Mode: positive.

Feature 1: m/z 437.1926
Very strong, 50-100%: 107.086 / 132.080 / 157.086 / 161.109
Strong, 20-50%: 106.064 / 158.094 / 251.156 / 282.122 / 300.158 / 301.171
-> Ion formula probably C24H30NaO6+. A better scan would help confirm this. Much of the strong signal is not assigned to this ion. Observed at 7.8 min.

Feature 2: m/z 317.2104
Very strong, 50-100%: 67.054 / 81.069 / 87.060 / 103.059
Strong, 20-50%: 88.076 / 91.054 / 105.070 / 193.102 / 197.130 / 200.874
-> The ion is C20H29O3+. Much of the strong signal is not assigned to this ion. Observed at 7.8 min.

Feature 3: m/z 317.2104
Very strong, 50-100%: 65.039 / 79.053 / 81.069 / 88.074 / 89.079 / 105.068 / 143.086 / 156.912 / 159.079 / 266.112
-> The ion is C20H29O3+. Much of the strong signal is not assigned to this ion. Observed at 7.8 min.

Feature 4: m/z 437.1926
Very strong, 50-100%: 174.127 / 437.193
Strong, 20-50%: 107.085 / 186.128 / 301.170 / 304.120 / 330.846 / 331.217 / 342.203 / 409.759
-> Ion formula probably C24H30NaO6+. A better scan would help confirm this. Much of the strong signal is not assigned to this ion. Observed at 7.8 min.

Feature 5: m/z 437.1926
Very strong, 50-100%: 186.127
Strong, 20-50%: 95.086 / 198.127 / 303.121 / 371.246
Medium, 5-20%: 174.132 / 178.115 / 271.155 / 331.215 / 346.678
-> Ion formula probably C24H30NaO6+. A better scan would help confirm this. Much of the strong signal is not assigned to this ion. Observed at 7.8 min.

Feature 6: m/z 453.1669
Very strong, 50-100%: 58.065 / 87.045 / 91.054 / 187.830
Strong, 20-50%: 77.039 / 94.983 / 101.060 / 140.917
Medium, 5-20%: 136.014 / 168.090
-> Fragments with one fitting formula: 101.060 C5H9O2+, 91.054 C7H7+, 77.039 C6H5+, 58.065 C3H8N+. Commonly read as 91.054 (benzyl or tropylium), though other structures fit. No confident formula. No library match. Observed at 7.8 min.

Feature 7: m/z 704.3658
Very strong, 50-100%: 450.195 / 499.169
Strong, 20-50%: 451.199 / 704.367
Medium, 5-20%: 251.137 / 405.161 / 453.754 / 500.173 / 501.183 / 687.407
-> No confident formula. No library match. Observed at 7.8 min.

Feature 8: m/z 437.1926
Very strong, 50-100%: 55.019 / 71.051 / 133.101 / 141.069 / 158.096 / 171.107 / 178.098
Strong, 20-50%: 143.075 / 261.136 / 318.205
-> Ion formula probably C24H30NaO6+. A better scan would help confirm this. Much of the strong signal is not assigned to this ion. Observed at 7.8 min.

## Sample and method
Organism: Tolypocladium inflatum
MS platform: 6545 Q-TOF LC/MS
Preparation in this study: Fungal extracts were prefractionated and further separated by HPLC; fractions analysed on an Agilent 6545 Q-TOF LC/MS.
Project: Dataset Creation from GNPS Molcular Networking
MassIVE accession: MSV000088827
